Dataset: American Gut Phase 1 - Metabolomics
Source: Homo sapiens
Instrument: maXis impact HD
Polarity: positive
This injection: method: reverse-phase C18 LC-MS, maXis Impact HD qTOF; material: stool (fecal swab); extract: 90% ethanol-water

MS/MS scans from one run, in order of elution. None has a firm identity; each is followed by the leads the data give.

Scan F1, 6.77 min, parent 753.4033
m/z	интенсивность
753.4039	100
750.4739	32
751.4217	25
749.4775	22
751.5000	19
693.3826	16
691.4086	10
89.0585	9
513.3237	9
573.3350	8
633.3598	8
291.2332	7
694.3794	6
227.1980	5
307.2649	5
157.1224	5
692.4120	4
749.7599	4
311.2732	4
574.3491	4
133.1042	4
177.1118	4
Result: Losses from the precursor: C2H4O2 to 693.3826. Fragments with one fitting formula: 157.1224 C9H17O2+.

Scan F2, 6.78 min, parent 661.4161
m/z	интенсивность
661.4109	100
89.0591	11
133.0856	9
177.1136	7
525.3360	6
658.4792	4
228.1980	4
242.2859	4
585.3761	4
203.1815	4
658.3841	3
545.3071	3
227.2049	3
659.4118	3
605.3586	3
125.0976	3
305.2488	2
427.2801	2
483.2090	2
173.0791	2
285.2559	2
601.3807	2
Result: Tentative composition C34H61O12+. This scan alone may not settle the call.

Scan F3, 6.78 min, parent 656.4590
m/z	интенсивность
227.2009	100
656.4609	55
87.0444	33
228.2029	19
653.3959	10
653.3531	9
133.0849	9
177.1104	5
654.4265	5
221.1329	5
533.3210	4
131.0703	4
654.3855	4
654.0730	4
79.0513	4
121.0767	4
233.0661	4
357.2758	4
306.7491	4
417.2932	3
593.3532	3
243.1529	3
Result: Tentatively CCCCCCCCCCCC(=O)OCCOCCOCCOCCOCCOCCOCCOCCOCCOC(C)=O or a related isomer (C32H62O12, [M+NH4]+). This scan alone may not settle the call.
Ranked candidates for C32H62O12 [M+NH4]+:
  CCCCCCCCCCCC(=O)OCCOCCOCCOCCOCCOCCOCCOCCOCCOC(C)=O, p=0.66
  none of these, p=0.34
Peak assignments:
  656.4609 precursor
  227.2009 C14H27O2+
  221.1329 C17H17+
  131.0703 C6H11O3+
  87.0444 C4H7O2+
